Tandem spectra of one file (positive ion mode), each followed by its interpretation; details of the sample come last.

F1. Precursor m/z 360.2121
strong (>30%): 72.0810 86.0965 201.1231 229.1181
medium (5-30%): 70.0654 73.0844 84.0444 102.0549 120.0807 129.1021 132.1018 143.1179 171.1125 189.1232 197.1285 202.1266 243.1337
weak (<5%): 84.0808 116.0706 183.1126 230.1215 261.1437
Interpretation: Likely formula C16H29N3O6 ([M+H]+, ion C16H30N3O6+). tR 118 s.
Possible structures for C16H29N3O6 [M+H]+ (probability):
  Val-Glu-Ile, CCC(C)C(NC(=O)C(CCC(=O)O)NC(=O)C(N)C(C)C)C(=O)O: 7%
  Glu-Val-Ile, CCC(C)C(NC(=O)C(NC(=O)C(N)CCC(=O)O)C(C)C)C(=O)O: 3%
  none of these: 90%
Assigned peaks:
  243.1337 C11H19N2O4+ (C5H11NO2 lost)
  229.1181 C10H17N2O4+ (C6H13NO2 lost)
  201.1231 C9H17N2O3+ (C7H13NO3 lost)
  197.1285 C10H17N2O2+ (C6H13NO4 lost)
  189.1232 C8H17N2O3+ (C8H13NO3 lost)
  183.1126 C9H15N2O2+ (C7H15NO4 lost)
  171.1125 C8H15N2O2+ (C8H15NO4 lost)
  143.1179 C7H15N2O+
  132.1018 C6H14NO2+
  129.1021 C6H13N2O+
  120.0807 C8H10N+
  116.0706 C5H10NO2+
  102.0549 C4H8NO2+
  86.0965 C5H12N+
  84.0808 C5H10N+
  84.0444 C4H6NO+
  72.0810 C4H10N+
  70.0654 C4H8N+

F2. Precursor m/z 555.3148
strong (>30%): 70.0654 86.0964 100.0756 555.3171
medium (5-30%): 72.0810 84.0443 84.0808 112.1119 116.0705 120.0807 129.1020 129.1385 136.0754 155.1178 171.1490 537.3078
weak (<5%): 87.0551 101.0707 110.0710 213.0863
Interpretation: Likely formula C30H42N4O6 ([M+H]+, ion C30H43N4O6+). This scan alone may not settle the call. tR 119 s.
Assigned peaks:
  555.3171 C30H43N4O6+ precursor
  537.3078 C30H41N4O5+ (H2O lost)
  171.1490 C9H19N2O+
  155.1178 C8H15N2O+
  136.0754 C8H10NO+
  129.1385 C7H17N2+
  129.1020 C6H13N2O+
  120.0807 C8H10N+
  116.0705 C5H10NO2+
  112.1119 C7H14N+
  110.0710 C5H8N3+
  100.0756 C5H10NO+
  86.0964 C5H12N+
  84.0808 C5H10N+
  84.0443 C4H6NO+
  72.0810 C4H10N+
  70.0654 C4H8N+

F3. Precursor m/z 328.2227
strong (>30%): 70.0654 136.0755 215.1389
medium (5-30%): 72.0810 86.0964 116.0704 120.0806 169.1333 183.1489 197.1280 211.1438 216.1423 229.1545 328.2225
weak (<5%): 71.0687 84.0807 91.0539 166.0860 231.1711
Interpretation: [M+H]+ of C16H29N3O4; a weak lead is Ile-Pro-Val, CCC(C)C(N)C(=O)N1CCCC1C(=O)NC(C(=O)O)C(C)C or something close to it. tR 116 s.
Assigned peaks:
  328.2225 C16H30N3O4+ precursor
  229.1545 C11H21N2O3+ (C5H9NO lost)
  215.1389 C10H19N2O3+ (C6H11NO lost)
  211.1438 C11H19N2O2+ (C5H11NO2 lost)
  197.1280 C10H17N2O2+ (C6H13NO2 lost)
  183.1489 C10H19N2O+ (C6H11NO3 lost)
  169.1333 C9H17N2O+ (C7H13NO3 lost)
  166.0860 C9H12NO2+ (C7H18N2O2 lost)
  136.0755 C8H10NO+ (C8H20N2O3 lost)
  120.0806 C8H10N+
  116.0704 C5H10NO2+
  86.0964 C5H12N+
  72.0810 C4H10N+
  70.0654 C4H8N+

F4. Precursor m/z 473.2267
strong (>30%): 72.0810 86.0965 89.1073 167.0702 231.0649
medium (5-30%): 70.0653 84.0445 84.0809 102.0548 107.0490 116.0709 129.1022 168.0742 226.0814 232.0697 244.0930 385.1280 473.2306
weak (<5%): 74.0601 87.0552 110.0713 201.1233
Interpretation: Likely formula C20H32N4O9 ([M+H]+, ion C20H33N4O9+). This scan alone may not settle the call. tR 115 s.
Assigned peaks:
  244.0930 C9H14N3O5+
  226.0814 C9H12N3O4+
  201.1233 C9H17N2O3+
  167.0702 C9H11O3+
  129.1022 C6H13N2O+
  116.0709 C5H10NO2+
  110.0713 C5H8N3+
  107.0490 C7H7O+
  102.0548 C4H8NO2+
  89.1073 C4H13N2+
  87.0552 C3H7N2O+
  86.0965 C5H12N+
  84.0809 C5H10N+
  84.0445 C4H6NO+
  74.0601 C3H8NO+
  72.0810 C4H10N+
  70.0653 C4H8N+

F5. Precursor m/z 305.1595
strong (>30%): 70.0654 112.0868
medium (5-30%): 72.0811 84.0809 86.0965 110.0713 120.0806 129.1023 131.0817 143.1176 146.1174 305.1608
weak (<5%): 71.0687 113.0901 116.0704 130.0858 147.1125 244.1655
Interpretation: Fragments with one fitting formula: 120.0806 C8H10N+, 86.0965 C5H12N+, 84.0809 C5H10N+, 72.0811 C4H10N+, 70.0654 C4H8N+. Often a marker: 86.0965 (leucine or isoleucine immonium), 70.0654 (proline immonium); isomers are possible. Formula candidates: C15H21N4O3+, score 0.18. tR 112 s.

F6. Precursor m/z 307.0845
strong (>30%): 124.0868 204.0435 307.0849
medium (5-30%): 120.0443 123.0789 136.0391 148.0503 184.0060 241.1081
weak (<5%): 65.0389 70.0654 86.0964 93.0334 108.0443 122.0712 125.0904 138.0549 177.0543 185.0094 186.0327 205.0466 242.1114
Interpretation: Likely Cc1cc(C)nc(NS(=O)(=O)c2ccc(NC=O)cc2)n1 (C13H14N4O3S, [M+H]+). Likely class: Benzene and substituted derivatives. tR 118 s.
Possible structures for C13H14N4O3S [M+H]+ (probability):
  Cc1cc(C)nc(NS(=O)(=O)c2ccc(NC=O)cc2)n1: 73%
  none of these: 27%
Assigned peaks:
  307.0849 C13H15N4O3S+ precursor
  241.1081 C13H13N4O+ (H2O2S lost)
  204.0435 C6H10N3O3S+ (C7H5N lost)
  186.0327 C6H8N3O2S+ from *S(=O)(=O)Nc1nc(C)cc(C)n1
  184.0060 C7H6NO3S+ from *S(=O)(=O)c1ccc(NC=O)cc1
  177.0543 C10H9O3+ (C3H6N4S lost)
  148.0503 C7H6N3O+ (C6H9NO2S lost)
  138.0549 C7H8NO2+ (C6H7N3OS lost)
  136.0391 C7H6NO2+ (C6H9N3OS lost)
  124.0868 C6H10N3+ from *Nc1nc(C)cc(C)n1
  123.0789 C6H9N3+•
  122.0712 C6H8N3+ from *Nc1nc(C)cc(C)n1
  120.0443 C7H6NO+ from *c1ccc(NC=O)cc1
  108.0443 C6H6NO+ (C7H9N3O2S lost)
  93.0334 C6H5O+
  65.0389 C5H5+

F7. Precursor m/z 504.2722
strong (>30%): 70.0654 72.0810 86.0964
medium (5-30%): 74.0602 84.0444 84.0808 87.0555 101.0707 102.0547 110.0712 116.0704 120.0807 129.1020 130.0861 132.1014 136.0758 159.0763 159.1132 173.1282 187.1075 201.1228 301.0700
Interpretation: Fragments with one fitting formula: 159.0763 C6H11N2O3+, 120.0807 C8H10N+, 116.0704 C5H10NO2+, 102.0547 C4H8NO2+, 101.0707 C4H9N2O+, 87.0555 C3H7N2O+, 86.0964 C5H12N+, 84.0808 C5H10N+, 84.0444 C4H6NO+, 74.0602 C3H8NO+, 72.0810 C4H10N+, 70.0654 C4H8N+. Often a marker: 86.0964 (leucine or isoleucine immonium), 84.0808 (lysine or pipecolate immonium), 84.0444 (glutamate or glutamine fragment); isomers are possible. tR 117 s.

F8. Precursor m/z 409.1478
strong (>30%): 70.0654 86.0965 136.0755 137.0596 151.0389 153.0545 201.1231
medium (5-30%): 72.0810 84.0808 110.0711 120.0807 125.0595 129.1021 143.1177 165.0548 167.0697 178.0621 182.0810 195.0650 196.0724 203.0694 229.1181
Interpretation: Fragments with one fitting formula: 120.0807 C8H10N+, 86.0965 C5H12N+, 84.0808 C5H10N+, 72.0810 C4H10N+, 70.0654 C4H8N+. Often a marker: 120.0807 (phenylalanine immonium), 86.0965 (leucine or isoleucine immonium), 84.0808 (lysine or pipecolate immonium); isomers are possible. tR 114 s.

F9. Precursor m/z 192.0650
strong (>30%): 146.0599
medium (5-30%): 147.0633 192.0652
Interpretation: Tentatively 5-hydroxyindole-3-acetic acid, O=C(O)Cc1c[nH]c2ccc(O)cc12 (C10H9NO3, [M+H]+). Likely class: Indoles and derivatives. tR 117 s.
Possible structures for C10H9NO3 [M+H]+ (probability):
  5-hydroxyindole-3-acetic acid, O=C(O)Cc1c[nH]c2ccc(O)cc12: 56%
  (2-oxo-2,3-dihydro-1H-indol-3-yl)acetic acid, O=C(O)CC1C(O)=Nc2ccccc21: 7%
  none of these: 37%
Assigned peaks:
  192.0652 C10H10NO3+ precursor
  146.0599 C9H8NO+ (CH2O2 lost)

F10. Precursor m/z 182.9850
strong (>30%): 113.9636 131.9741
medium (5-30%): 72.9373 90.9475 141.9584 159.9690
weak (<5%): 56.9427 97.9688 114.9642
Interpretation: Reads as inorganic or metal-containing ion. tR 113 s.

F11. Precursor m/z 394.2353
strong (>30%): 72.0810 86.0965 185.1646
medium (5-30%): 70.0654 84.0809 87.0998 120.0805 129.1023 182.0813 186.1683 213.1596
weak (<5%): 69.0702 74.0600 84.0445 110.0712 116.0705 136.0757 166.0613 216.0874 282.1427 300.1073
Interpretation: Likely formula C20H31N3O5 ([M+H]+, ion C20H32N3O5+). Likely class: Polypeptides. tR 116 s.
Possible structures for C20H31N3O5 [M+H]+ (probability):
  Ile-Val-Tyr, CCC(C)C(N)C(=O)NC(C(=O)NC(Cc1ccc(O)cc1)C(=O)O)C(C)C: 6%
  Val-Ile-Tyr, CCC(C)C(NC(=O)C(N)C(C)C)C(=O)NC(Cc1ccc(O)cc1)C(=O)O: 5%
  none of these: 89%
Assigned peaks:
  216.0874 C9H14NO5+ (C11H18N2 lost)
  213.1596 C11H21N2O2+ (C9H11NO3 lost)
  185.1646 C10H21N2O+
  182.0813 C9H12NO3+
  136.0757 C8H10NO+
  129.1023 C6H13N2O+
  120.0805 C8H10N+
  116.0705 C5H10NO2+
  110.0712 C5H8N3+
  86.0965 C5H12N+
  84.0809 C5H10N+
  72.0810 C4H10N+
  70.0654 C4H8N+

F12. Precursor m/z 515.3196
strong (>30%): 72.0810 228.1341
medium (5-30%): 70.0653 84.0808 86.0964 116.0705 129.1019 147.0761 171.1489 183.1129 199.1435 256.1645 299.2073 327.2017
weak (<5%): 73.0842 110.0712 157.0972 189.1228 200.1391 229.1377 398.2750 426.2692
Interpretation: Likely formula C23H42N6O7 ([M+H]+, ion C23H43N6O7+). tR 115 s.
Possible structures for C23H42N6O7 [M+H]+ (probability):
  CC(NC(=O)C(NC(=O)C(C)NC(=O)CNC(=O)C(NC(=O)C(N)C(C)C)C(C)C)C(C)C)C(=O)O (in silico): 13%
  none of these: 87%
Assigned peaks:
  426.2692 C20H36N5O5+ (C3H7NO2 lost)
  398.2750 C19H36N5O4+ (C4H7NO3 lost)
  327.2017 C15H27N4O4+ (C8H16N2O3 lost)
  299.2073 C14H27N4O3+
  256.1645 C12H22N3O3+
  228.1341 C10H18N3O3+
  200.1391 C9H18N3O2+
  199.1435 C10H19N2O2+
  183.1129 C9H15N2O2+
  171.1489 C9H19N2O+
  157.0972 C7H13N2O2+
  147.0761 C5H11N2O3+
  129.1019 C6H13N2O+
  116.0705 C5H10NO2+
  110.0712 C5H8N3+
  86.0964 C5H12N+
  84.0808 C5H10N+
  72.0810 C4H10N+
  70.0653 C4H8N+

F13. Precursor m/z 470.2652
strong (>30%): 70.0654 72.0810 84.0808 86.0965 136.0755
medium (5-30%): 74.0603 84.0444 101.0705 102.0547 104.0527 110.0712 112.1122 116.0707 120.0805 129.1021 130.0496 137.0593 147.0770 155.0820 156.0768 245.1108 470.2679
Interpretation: Fragments with one fitting formula: 130.0496 C5H8NO3+, 120.0805 C8H10N+, 116.0707 C5H10NO2+, 112.1122 C7H14N+, 102.0547 C4H8NO2+, 101.0705 C4H9N2O+, 86.0965 C5H12N+, 84.0808 C5H10N+, 84.0444 C4H6NO+, 74.0603 C3H8NO+, 72.0810 C4H10N+, 70.0654 C4H8N+. Often a marker: 120.0805 (phenylalanine immonium), 86.0965 (leucine or isoleucine immonium), 84.0808 (lysine or pipecolate immonium); isomers are possible. tR 117 s.

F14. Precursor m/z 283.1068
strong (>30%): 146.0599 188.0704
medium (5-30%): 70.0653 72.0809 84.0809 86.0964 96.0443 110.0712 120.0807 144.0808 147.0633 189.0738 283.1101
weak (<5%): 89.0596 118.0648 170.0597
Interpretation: The ion is C16H15N2O3+. This scan alone may not settle the call. tR 115 s.
Possible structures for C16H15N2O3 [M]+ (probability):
  O=C(O)C(Cc1c[nH]c2ccccc12)[n+]1cccc(O)c1 (in silico): 18%
  none of these: 82%
Assigned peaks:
  283.1101 C16H15N2O3+ precursor
  188.0704 C11H10NO2+ (C5H5NO lost)
  146.0599 C9H8NO+ (C7H7NO2 lost)
  144.0808 C10H10N+ (C6H5NO3 lost)
  120.0807 C8H10N+ (C8H5NO3 lost)
  118.0648 C8H8N+ (C8H7NO3 lost)
  96.0443 C5H6NO+ (C11H9NO2 lost)
  70.0653 C4H8N+

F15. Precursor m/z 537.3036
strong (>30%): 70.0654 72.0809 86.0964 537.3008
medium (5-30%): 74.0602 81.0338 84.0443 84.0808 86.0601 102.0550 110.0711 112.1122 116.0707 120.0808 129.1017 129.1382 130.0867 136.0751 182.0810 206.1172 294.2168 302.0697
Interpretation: Fragments with one fitting formula: 130.0867 C6H12NO2+, 129.1382 C7H17N2+, 120.0808 C8H10N+, 116.0707 C5H10NO2+, 112.1122 C7H14N+, 102.0550 C4H8NO2+, 86.0964 C5H12N+, 86.0601 C4H8NO+, 84.0808 C5H10N+, 84.0443 C4H6NO+, 81.0338 C5H5O+, 74.0602 C3H8NO+, 72.0809 C4H10N+, 70.0654 C4H8N+. Often a marker: 86.0964 (leucine or isoleucine immonium), 84.0808 (lysine or pipecolate immonium), 84.0443 (glutamate or glutamine fragment); isomers are possible. tR 116 s.

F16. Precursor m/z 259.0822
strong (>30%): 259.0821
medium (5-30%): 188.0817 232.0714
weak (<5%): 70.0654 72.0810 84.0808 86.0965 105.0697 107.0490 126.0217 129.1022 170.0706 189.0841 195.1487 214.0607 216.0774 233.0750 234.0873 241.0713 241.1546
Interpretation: Likely formula C12H10N4O3 ([M+H]+, ion C12H11N4O3+). Likely class: Pteridines and derivatives. tR 115 s.
Possible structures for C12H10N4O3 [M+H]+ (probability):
  11-hydroxylumichrome, Cc1cc2nc3[nH]c(=O)[nH]c(=O)c3nc2cc1CO: 17%
  8-methoxy-7-methyl-1H-benzo[g]pteridine-2,4-dione, COc1cc2nc3[nH]c(=O)[nH]c(=O)c3nc2cc1C: 4%
  8-(hydroxymethyl)-7-methyl-1H-benzo[g]pteridine-2,4-dione, Cc1cc2nc3c(=O)[nH]c(=O)nc-3[nH]c2cc1CO (in silico): 3%
  none of these: 76%
Assigned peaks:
  259.0821 C12H11N4O3+ precursor
  241.0713 C12H9N4O2+ (H2O lost)
  232.0714 C11H10N3O3+ (HCN lost)
  216.0774 C11H10N3O2+ (HNCO lost)
  214.0607 C11H8N3O2+ (CH3NO lost)
  188.0817 C10H10N3O+ (C2HNO2 lost)
  170.0706 C10H8N3+ (C2H3NO3 lost)
  107.0490 C7H7O+ (C5H4N4O2 lost)
  105.0697 C8H9+ (C4H2N4O3 lost)

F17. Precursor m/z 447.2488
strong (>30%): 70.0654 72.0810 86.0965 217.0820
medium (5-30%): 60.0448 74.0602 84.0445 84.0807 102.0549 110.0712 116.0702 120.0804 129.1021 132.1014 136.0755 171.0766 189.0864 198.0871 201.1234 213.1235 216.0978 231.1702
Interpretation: Fragments with one fitting formula: 120.0804 C8H10N+, 116.0702 C5H10NO2+, 102.0549 C4H8NO2+, 86.0965 C5H12N+, 84.0807 C5H10N+, 84.0445 C4H6NO+, 74.0602 C3H8NO+, 72.0810 C4H10N+, 70.0654 C4H8N+, 60.0448 C2H6NO+. Often a marker: 120.0804 (phenylalanine immonium), 86.0965 (leucine or isoleucine immonium), 84.0807 (lysine or pipecolate immonium); isomers are possible. Formula candidates: C24H35N2O6+, score 0.20. tR 113 s.

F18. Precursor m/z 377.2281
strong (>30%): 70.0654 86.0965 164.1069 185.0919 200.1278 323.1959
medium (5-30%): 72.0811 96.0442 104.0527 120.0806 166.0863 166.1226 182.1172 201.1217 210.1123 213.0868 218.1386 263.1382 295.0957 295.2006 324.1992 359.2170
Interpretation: Likely formula C17H32N2O7 ([M+H]+, ion C17H33N2O7+). tR 115 s.
Assigned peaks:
  359.2170 C17H31N2O6+ (H2O lost)
  323.1959 C17H27N2O4+ (3 H2O lost)
  295.2006 C16H27N2O3+ (CH6O4 lost)
  263.1382 C14H19N2O3+ (C3H14O4 lost)
  218.1386 C10H20NO4+ (C7H13NO3 lost)
  200.1278 C10H18NO3+ (C7H15NO4 lost)
  185.0919 C8H13N2O3+ (C9H20O4 lost)
  182.1172 C10H16NO2+ (C7H17NO5 lost)
  166.1226 C10H16NO+
  166.0863 C9H12NO2+
  164.1069 C10H14NO+
  120.0806 C8H10N+
  96.0442 C5H6NO+
  86.0965 C5H12N+
  72.0811 C4H10N+
  70.0654 C4H8N+

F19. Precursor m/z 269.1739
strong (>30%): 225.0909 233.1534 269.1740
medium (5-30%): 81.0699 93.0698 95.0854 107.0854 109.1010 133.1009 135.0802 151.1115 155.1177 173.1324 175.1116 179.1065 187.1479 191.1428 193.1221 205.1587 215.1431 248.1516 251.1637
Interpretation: Neutral losses: H2O to 251.1637, 2 H2O to 233.1534, 3 H2O to 215.1431, CH2O2 + H2O to 205.1587. Fragments with one fitting formula: 133.1009 C10H13+, 109.1010 C8H13+, 107.0854 C8H11+, 95.0854 C7H11+, 93.0698 C7H9+, 81.0699 C6H9+. tR 118 s.

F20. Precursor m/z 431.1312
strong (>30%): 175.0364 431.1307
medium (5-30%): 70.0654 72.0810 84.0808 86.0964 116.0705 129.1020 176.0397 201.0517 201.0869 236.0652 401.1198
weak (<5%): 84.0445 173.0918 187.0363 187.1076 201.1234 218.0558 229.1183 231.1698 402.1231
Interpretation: Neutral losses: CH2O to 401.1198. Fragments with one fitting formula: 116.0705 C5H10NO2+, 86.0964 C5H12N+, 84.0808 C5H10N+, 72.0810 C4H10N+, 70.0654 C4H8N+. Often a marker: 86.0964 (leucine or isoleucine immonium); isomers are possible. tR 114 s.

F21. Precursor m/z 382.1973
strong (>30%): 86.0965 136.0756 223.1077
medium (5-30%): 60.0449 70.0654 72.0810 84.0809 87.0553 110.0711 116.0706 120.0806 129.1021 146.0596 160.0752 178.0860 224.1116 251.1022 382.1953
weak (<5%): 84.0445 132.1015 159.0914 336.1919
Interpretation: [M+H]+ of C18H27N3O6; a weak lead is Ser-Tyr-Ile, CCC(C)C(NC(=O)C(Cc1ccc(O)cc1)NC(=O)C(N)CO)C(=O)O or something close to it. Likely class: Polypeptides. tR 118 s.
Possible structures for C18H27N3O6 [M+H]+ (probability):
  Ser-Tyr-Ile, CCC(C)C(NC(=O)C(Cc1ccc(O)cc1)NC(=O)C(N)CO)C(=O)O: 17%
  Ser-Tyr-Leu, CC(C)CC(NC(=O)C(Cc1ccc(O)cc1)NC(=O)C(N)CO)C(=O)O: 13%
  none of these: 70%
Assigned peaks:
  382.1953 C18H28N3O6+ precursor
  336.1919 C17H26N3O4+ (CH2O2 lost)
  251.1022 C12H15N2O4+ (C6H13NO2 lost)
  223.1077 C11H15N2O3+ (C7H13NO3 lost)
  178.0860 C10H12NO2+
  160.0752 C10H10NO+
  146.0596 C9H8NO+
  136.0756 C8H10NO+
  132.1015 C6H14NO2+
  129.1021 C6H13N2O+
  120.0806 C8H10N+
  116.0706 C5H10NO2+
  110.0711 C5H8N3+
  87.0553 C3H7N2O+
  86.0965 C5H12N+
  84.0809 C5H10N+
  72.0810 C4H10N+
  70.0654 C4H8N+
  60.0449 C2H6NO+

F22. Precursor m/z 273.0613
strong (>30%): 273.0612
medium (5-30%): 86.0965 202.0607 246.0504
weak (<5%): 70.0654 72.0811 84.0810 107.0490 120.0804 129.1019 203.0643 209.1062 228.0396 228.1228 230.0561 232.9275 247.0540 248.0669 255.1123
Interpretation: Likely formula C12H8N4O4 ([M+H]+, ion C12H9N4O4+). Likely class: Pteridines and derivatives. This scan alone may not settle the call. tR 118 s.
Possible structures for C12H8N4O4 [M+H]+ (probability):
  5-methyl-[1,3]benzodioxolo[5,6-g]pteridine-7,9-dione, Cn1c2nc(=O)[nH]c(=O)c-2nc2cc3c(cc21)OCO3: 9%
  7-methyl-2,4-dioxo-1H-benzo[g]pteridine-8-carboxylic acid, Cc1cc2nc3c(=O)[nH]c(=O)[nH]c3nc2cc1C(=O)O: 6%
  8-methyl-2,4-dioxo-1H-benzo[g]pteridine-7-carboxylic acid, Cc1cc2nc3[nH]c(=O)[nH]c(=O)c3nc2cc1C(=O)O: 6%
  none of these: 79%
Assigned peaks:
  273.0612 C12H9N4O4+ precursor
  246.0504 C11H8N3O4+ (HCN lost)
  230.0561 C11H8N3O3+ (HNCO lost)
  228.0396 C11H6N3O3+ (CH3NO lost)
  202.0607 C10H8N3O2+ (C2HNO2 lost)

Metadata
Source: Mus musculus
Acquired on: Q Exactive
Strain: C57BL/6N
Method: C18 UHPLC, Q Exactive, positive mode
Material: feces
Project: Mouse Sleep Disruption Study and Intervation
Tags: Sleep Disruption
